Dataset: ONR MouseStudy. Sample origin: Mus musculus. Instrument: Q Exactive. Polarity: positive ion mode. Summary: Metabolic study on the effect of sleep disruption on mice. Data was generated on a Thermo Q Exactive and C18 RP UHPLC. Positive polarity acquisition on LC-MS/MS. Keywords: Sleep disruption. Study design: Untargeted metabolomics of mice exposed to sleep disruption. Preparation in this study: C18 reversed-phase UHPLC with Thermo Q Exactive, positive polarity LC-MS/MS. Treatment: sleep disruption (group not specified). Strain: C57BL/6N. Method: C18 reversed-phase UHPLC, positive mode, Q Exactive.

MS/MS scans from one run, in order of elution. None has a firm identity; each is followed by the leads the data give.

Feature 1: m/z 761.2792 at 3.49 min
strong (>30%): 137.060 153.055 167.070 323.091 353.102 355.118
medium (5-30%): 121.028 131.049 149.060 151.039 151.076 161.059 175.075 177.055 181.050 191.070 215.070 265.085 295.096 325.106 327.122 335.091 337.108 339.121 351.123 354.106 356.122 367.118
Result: Ion formula probably C41H45O14+.
Fragment ions: m/z 121.028 C7H5O2+ | m/z 131.049 C9H7O+ | m/z 137.060 C8H9O2+ | m/z 149.060 C9H9O2+ | m/z 151.039 C8H7O3+ | m/z 151.076 C9H11O2+ | m/z 153.055 C8H9O3+ | m/z 161.059 C10H9O2+ | m/z 167.070 C9H11O3+ | m/z 175.075 C11H11O2+ | m/z 177.055 C10H9O3+ | m/z 181.050 C9H9O4+ | m/z 191.070 C11H11O3+ | m/z 215.070 C13H11O3+ | m/z 265.085 C17H13O3+ | m/z 295.096 C18H15O4+ | m/z 323.091 C19H15O5+ | m/z 325.106 C19H17O5+ | m/z 327.122 C19H19O5+ | m/z 335.091 C20H15O5+ | m/z 337.108 C20H17O5+ | m/z 339.121 C20H19O5+ | m/z 351.123 C21H19O5+ | m/z 353.102 C20H17O6+ | m/z 355.118 C20H19O6+ | m/z 367.118 C21H19O6+

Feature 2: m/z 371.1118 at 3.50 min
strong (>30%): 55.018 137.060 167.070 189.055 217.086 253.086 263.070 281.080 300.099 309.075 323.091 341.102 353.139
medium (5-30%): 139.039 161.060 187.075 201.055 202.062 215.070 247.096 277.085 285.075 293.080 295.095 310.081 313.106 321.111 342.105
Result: Ion formula probably C20H19O7+.
Fragment ions: m/z 55.018 C3H3O+ | m/z 137.060 C8H9O2+ | m/z 139.039 C7H7O3+ | m/z 161.060 C10H9O2+ | m/z 167.070 C9H11O3+ | m/z 187.075 C12H11O2+ | m/z 189.055 C11H9O3+ | m/z 201.055 C12H9O3+ | m/z 202.062 C12H10O3+• | m/z 215.070 C13H11O3+ | m/z 217.086 C13H13O3+ | m/z 247.096 C14H15O4+ | m/z 253.086 C16H13O3+ | m/z 263.070 C17H11O3+ | m/z 277.085 C18H13O3+ (C2H6O4 lost) | m/z 281.080 C17H13O4+ (C3H6O3 lost) | m/z 285.075 C16H13O5+ (C4H6O2 lost) | m/z 293.080 C18H13O4+ (C2H6O3 lost) | m/z 295.095 C18H15O4+ (C2H4O3 lost) | m/z 300.099 C17H16O5+• | m/z 309.075 C18H13O5+ (C2H6O2 lost) | m/z 313.106 C18H17O5+ (C2H2O2 lost) | m/z 323.091 C19H15O5+ (CH4O2 lost) | m/z 341.102 C19H17O6+ (CH2O lost)

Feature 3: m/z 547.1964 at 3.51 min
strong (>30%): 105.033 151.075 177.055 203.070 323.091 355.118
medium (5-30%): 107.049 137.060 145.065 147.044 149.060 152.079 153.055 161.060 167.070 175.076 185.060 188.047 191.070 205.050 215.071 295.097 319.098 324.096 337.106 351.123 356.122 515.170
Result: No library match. Ranked ion formulas (unconfirmed): C31H31O9+, score 0.19. Neutral losses: CH4O to 515.170.

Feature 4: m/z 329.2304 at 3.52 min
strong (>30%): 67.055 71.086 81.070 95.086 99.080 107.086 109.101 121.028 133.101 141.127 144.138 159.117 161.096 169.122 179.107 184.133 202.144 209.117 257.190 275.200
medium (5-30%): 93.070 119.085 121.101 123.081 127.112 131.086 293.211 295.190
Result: C18H33O5+; most likely C18H32O5 as [M+H]+. No structure assigned.
Fragment ions: m/z 67.055 C5H7+ | m/z 71.086 C5H11+ | m/z 81.070 C6H9+ | m/z 93.070 C7H9+ | m/z 95.086 C7H11+ | m/z 99.080 C6H11O+ | m/z 107.086 C8H11+ | m/z 109.101 C8H13+ | m/z 119.085 C9H11+ | m/z 121.028 C7H5O2+ | m/z 121.101 C9H13+ | m/z 123.081 C8H11O+ | m/z 127.112 C8H15O+ | m/z 131.086 C10H11+ | m/z 133.101 C10H13+ | m/z 141.127 C9H17O+ | m/z 159.117 C12H15+ | m/z 161.096 C11H13O+ | m/z 169.122 C10H17O2+ | m/z 179.107 C11H15O2+ | m/z 257.190 C18H25O+ (H8O4 lost) | m/z 275.200 C18H27O2+ (3 H2O lost) | m/z 293.211 C18H29O3+ (2 H2O lost) | m/z 295.190 C17H27O4+ (CH6O lost)

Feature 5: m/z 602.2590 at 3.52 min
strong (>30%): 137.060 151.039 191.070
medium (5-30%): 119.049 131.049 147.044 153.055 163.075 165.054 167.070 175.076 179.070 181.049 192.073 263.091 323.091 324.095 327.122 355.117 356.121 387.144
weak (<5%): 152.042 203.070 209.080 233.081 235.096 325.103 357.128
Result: Tentatively COc1ccc(C2OCC3C(c4cc(OC)c(OC(CO)C(O)c5ccc(O)c(OC)c5)c(OC)c4)OCC23)cc1O or a related isomer (C31H36O11, [M+NH4]+).
Fragment ions: m/z 119.049 C8H7O+ | m/z 131.049 C9H7O+ | m/z 137.060 C8H9O2+ | m/z 147.044 C9H7O2+ | m/z 151.039 C8H7O3+ | m/z 153.055 C8H9O3+ | m/z 163.075 C10H11O2+ | m/z 165.054 C9H9O3+ | m/z 167.070 C9H11O3+ | m/z 175.076 C11H11O2+ | m/z 179.070 C10H11O3+ | m/z 181.049 C9H9O4+ | m/z 191.070 C11H11O3+ | m/z 203.070 C12H11O3+ | m/z 209.080 C11H13O4+ | m/z 233.081 C13H13O4+ | m/z 263.091 C14H15O5+ | m/z 323.091 C19H15O5+ | m/z 324.095 C11H18NO10+ | m/z 327.122 C19H19O5+ | m/z 355.117 C20H19O6+ | m/z 356.121 C12H22NO11+ | m/z 387.144 C21H23O7+

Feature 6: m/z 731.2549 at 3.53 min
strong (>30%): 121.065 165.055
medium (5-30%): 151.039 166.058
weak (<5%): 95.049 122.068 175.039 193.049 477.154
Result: Ion formula probably C36H43O16+.
Fragment ions: m/z 121.065 C8H9O+ | m/z 151.039 C8H7O3+ | m/z 165.055 C9H9O3+

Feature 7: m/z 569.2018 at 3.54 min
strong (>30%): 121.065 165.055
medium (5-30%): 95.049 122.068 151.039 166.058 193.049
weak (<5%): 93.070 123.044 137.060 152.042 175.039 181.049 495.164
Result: Ion formula probably C30H33O11+.
Fragment ions: m/z 95.049 C6H7O+ | m/z 121.065 C8H9O+ | m/z 151.039 C8H7O3+ | m/z 165.055 C9H9O3+ | m/z 193.049 C10H9O4+

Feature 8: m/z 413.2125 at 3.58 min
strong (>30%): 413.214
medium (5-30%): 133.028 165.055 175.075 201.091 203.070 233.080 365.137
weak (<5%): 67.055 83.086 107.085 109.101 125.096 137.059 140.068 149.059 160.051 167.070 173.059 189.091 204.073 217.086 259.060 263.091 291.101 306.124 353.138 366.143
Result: C19H34NaO8+; most likely C19H34O8 as [M+Na]+. No structure assigned. A better scan would help confirm this.
Fragment ions: m/z 67.055 C5H7+ | m/z 83.086 C6H11+ | m/z 107.085 C8H11+ | m/z 109.101 C8H13+ | m/z 125.096 C8H13O+ | m/z 133.028 C8H5O2+ | m/z 137.059 C8H9O2+ | m/z 149.059 C9H9O2+ | m/z 160.051 C10H8O2+• | m/z 165.055 C9H9O3+ | m/z 167.070 C9H11O3+ | m/z 173.059 C11H9O2+ | m/z 175.075 C11H11O2+ | m/z 189.091 C12H13O2+ | m/z 201.091 C13H13O2+ | m/z 203.070 C12H11O3+ | m/z 217.086 C13H13O3+ | m/z 413.214 precursor

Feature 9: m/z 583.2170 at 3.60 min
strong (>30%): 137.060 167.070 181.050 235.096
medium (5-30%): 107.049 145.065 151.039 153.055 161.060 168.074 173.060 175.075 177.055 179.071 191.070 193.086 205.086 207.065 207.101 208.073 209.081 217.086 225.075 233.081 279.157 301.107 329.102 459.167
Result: C31H35O11+; most likely C31H34O11 as [M+H]+. No structure assigned.
Fragment ions: m/z 107.049 C7H7O+ | m/z 137.060 C8H9O2+ | m/z 145.065 C10H9O+ | m/z 151.039 C8H7O3+ | m/z 153.055 C8H9O3+ | m/z 161.060 C10H9O2+ | m/z 167.070 C9H11O3+ | m/z 173.060 C11H9O2+ | m/z 175.075 C11H11O2+ | m/z 177.055 C10H9O3+ | m/z 179.071 C10H11O3+ | m/z 181.050 C9H9O4+ | m/z 191.070 C11H11O3+ | m/z 193.086 C11H13O3+ | m/z 205.086 C12H13O3+ | m/z 207.065 C11H11O4+ | m/z 207.101 C12H15O3+ | m/z 208.073 C11H12O4+• | m/z 209.081 C11H13O4+ | m/z 217.086 C13H13O3+ | m/z 225.075 C11H13O5+ | m/z 233.081 C13H13O4+ | m/z 235.096 C13H15O4+ | m/z 301.107 C17H17O5+ | m/z 329.102 C18H17O6+ | m/z 459.167 C24H27O9+

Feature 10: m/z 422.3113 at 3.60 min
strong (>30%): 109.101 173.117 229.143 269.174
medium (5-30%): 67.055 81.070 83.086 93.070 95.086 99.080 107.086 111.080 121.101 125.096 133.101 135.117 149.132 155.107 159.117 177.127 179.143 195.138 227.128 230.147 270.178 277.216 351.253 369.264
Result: Likely the lipid MG 18:1;O3 (C21H40O7, [M+NH4]+).
Fragment ions: m/z 67.055 C5H7+ | m/z 81.070 C6H9+ | m/z 83.086 C6H11+ | m/z 93.070 C7H9+ | m/z 95.086 C7H11+ | m/z 99.080 C6H11O+ | m/z 107.086 C8H11+ | m/z 109.101 C8H13+ | m/z 111.080 C7H11O+ | m/z 121.101 C9H13+ | m/z 125.096 C8H13O+ | m/z 133.101 C10H13+ | m/z 135.117 C10H15+ | m/z 149.132 C11H17+ | m/z 155.107 C9H15O2+ | m/z 159.117 C12H15+ | m/z 173.117 C9H17O3+ | m/z 177.127 C12H17O+ | m/z 179.143 C12H19O+ | m/z 195.138 C12H19O2+ | m/z 227.128 C12H19O4+ | m/z 229.143 C12H21O4+ | m/z 277.216 C18H29O2+ | m/z 351.253 C21H35O4+ (H9NO3 lost) | m/z 369.264 C21H37O5+ (2 H2O + NH3 lost)

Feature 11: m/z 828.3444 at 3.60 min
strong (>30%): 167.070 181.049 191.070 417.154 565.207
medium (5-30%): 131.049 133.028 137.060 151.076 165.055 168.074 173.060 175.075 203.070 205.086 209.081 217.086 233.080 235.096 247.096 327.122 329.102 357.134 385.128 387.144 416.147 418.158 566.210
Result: Tentatively COc1cc(C(O)C(CO)Oc2c(OC)cc(C3OCC4C(c5cc(OC)c(OC(CO)C(O)c6ccc(O)c(OC)c6)c(OC)c5)OCC34)cc2OC)ccc1O or a related isomer (C42H50O16, [M+NH4]+).
Fragment ions: m/z 131.049 C9H7O+ | m/z 133.028 C8H5O2+ | m/z 137.060 C8H9O2+ | m/z 151.076 C9H11O2+ | m/z 165.055 C9H9O3+ | m/z 167.070 C9H11O3+ | m/z 173.060 C11H9O2+ | m/z 175.075 C11H11O2+ | m/z 181.049 C9H9O4+ | m/z 191.070 C11H11O3+ | m/z 203.070 C12H11O3+ | m/z 205.086 C12H13O3+ | m/z 209.081 C11H13O4+ | m/z 217.086 C13H13O3+ | m/z 233.080 C13H13O4+ | m/z 235.096 C13H15O4+ | m/z 247.096 C14H15O4+ | m/z 327.122 C19H19O5+ | m/z 329.102 C18H17O6+ | m/z 357.134 C20H21O6+ | m/z 385.128 C21H21O7+ | m/z 387.144 C21H23O7+ | m/z 417.154 C22H25O8+ | m/z 565.207 C31H33O10+
Possible structures for C42H50O16 [M+NH4]+ (probability): COc1cc(C(O)C(CO)Oc2ccc(C(O)C(CO)Oc3c(OC)cc(C4OCC5C(c6cc(OC)c(O)c(OC)c6)OCC45)cc3OC)cc2OC)ccc1O, p=20% | COc1cc(C(O)C(CO)Oc2c(OC)cc(C3OCC4C(c5cc(OC)c(OC(CO)C(O)c6ccc(O)c(OC)c6)c(OC)c5)OCC34)cc2OC)ccc1O, p=7% | Phyllostadimer A, COc1cc(C(O)C2COC(c3cc(OC)c(O)c(OC)c3)C(C3COC(C(O)c4ccc(O)c(OC)c4)COC3c3cc(OC)c(O)c(OC)c3)CO2)ccc1O, p=3% | none of these, p=70%

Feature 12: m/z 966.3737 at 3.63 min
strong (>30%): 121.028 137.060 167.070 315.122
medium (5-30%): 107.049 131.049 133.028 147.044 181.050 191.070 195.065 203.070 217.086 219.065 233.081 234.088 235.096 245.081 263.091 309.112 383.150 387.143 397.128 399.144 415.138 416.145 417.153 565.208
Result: Ion formula probably C49H60NO19+.
Fragment ions: m/z 107.049 C7H7O+ | m/z 121.028 C7H5O2+ | m/z 131.049 C9H7O+ | m/z 133.028 C8H5O2+ | m/z 137.060 C8H9O2+ | m/z 147.044 C9H7O2+ | m/z 167.070 C9H11O3+ | m/z 181.050 C9H9O4+ | m/z 191.070 C11H11O3+ | m/z 195.065 C10H11O4+ | m/z 203.070 C12H11O3+ | m/z 217.086 C13H13O3+ | m/z 219.065 C12H11O4+ | m/z 233.081 C13H13O4+ | m/z 234.088 C13H14O4+• | m/z 235.096 C13H15O4+ | m/z 245.081 C14H13O4+ | m/z 263.091 C14H15O5+ | m/z 309.112 C19H17O4+ | m/z 315.122 C18H19O5+ | m/z 383.150 C22H23O6+ | m/z 387.143 C21H23O7+ | m/z 397.128 C22H21O7+ | m/z 399.144 C22H23O7+ | m/z 415.138 C22H23O8+ | m/z 416.145 C32H18N+ | m/z 417.153 C22H25O8+ | m/z 565.208 C31H33O10+

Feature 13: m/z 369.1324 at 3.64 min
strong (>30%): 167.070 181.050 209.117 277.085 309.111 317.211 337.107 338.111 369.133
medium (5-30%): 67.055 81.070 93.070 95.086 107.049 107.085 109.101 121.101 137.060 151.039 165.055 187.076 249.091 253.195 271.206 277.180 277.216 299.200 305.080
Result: Ion formula probably C21H21O6+.
Fragment ions: m/z 67.055 C5H7+ | m/z 81.070 C6H9+ | m/z 93.070 C7H9+ | m/z 95.086 C7H11+ | m/z 107.049 C7H7O+ | m/z 107.085 C8H11+ | m/z 109.101 C8H13+ | m/z 121.101 C9H13+ | m/z 137.060 C8H9O2+ | m/z 151.039 C8H7O3+ | m/z 165.055 C9H9O3+ | m/z 167.070 C9H11O3+ | m/z 181.050 C9H9O4+ | m/z 187.076 C12H11O2+ | m/z 249.091 C17H13O2+ | m/z 277.085 C18H13O3+ (C3H8O3 lost) | m/z 305.080 C19H13O4+ (C2H8O2 lost) | m/z 309.111 C19H17O4+ (C2H4O2 lost) | m/z 337.107 C20H17O5+ (CH4O lost) | m/z 369.133 precursor
Possible structures for C21H22O7 [M+H-H2O]+ (probability): COc1cc(C2Oc3c(OC)cc(C=CC=O)cc3C2CO)cc(OC)c1O, p=20% | none of these, p=80%

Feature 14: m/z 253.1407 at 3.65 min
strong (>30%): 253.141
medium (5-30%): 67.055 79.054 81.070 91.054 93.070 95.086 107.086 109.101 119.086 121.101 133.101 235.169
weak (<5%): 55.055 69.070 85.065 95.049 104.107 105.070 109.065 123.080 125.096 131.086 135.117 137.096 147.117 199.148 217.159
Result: Ion formula probably C12H22NaO4+.
Fragment ions: m/z 55.055 C4H7+ | m/z 67.055 C5H7+ | m/z 69.070 C5H9+ | m/z 79.054 C6H7+ | m/z 81.070 C6H9+ | m/z 85.065 C5H9O+ | m/z 91.054 C7H7+ | m/z 93.070 C7H9+ | m/z 95.049 C6H7O+ | m/z 95.086 C7H11+ | m/z 105.070 C8H9+ | m/z 107.086 C8H11+ | m/z 109.065 C7H9O+ | m/z 109.101 C8H13+ | m/z 119.086 C9H11+ | m/z 121.101 C9H13+ | m/z 123.080 C8H11O+ | m/z 125.096 C8H13O+ | m/z 131.086 C10H11+ | m/z 133.101 C10H13+ | m/z 135.117 C10H15+ | m/z 137.096 C9H13O+ | m/z 147.117 C11H15+ | m/z 253.141 precursor
Possible structures for C12H22O4 [M+Na]+ (probability): Dodecanedioic acid, O=C(O)CCCCCCCCCCC(=O)O, p=22% | none of these, p=78%

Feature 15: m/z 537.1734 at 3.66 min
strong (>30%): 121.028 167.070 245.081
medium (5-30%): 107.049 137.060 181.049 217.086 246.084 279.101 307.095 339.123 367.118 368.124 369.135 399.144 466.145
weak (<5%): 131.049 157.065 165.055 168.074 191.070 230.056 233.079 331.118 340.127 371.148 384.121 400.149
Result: C29H29O10+; most likely C29H28O10 as [M+H]+. No structure assigned. A better scan would help confirm this.
Fragment ions: m/z 107.049 C7H7O+ | m/z 121.028 C7H5O2+ | m/z 137.060 C8H9O2+ | m/z 167.070 C9H11O3+ | m/z 181.049 C9H9O4+ | m/z 191.070 C11H11O3+ | m/z 217.086 C13H13O3+ | m/z 245.081 C14H13O4+ | m/z 279.101 C18H15O3+ | m/z 307.095 C19H15O4+ | m/z 339.123 C20H19O5+ | m/z 367.118 C21H19O6+ | m/z 369.135 C21H21O6+ | m/z 371.148 C21H23O6+ | m/z 399.144 C22H23O7+
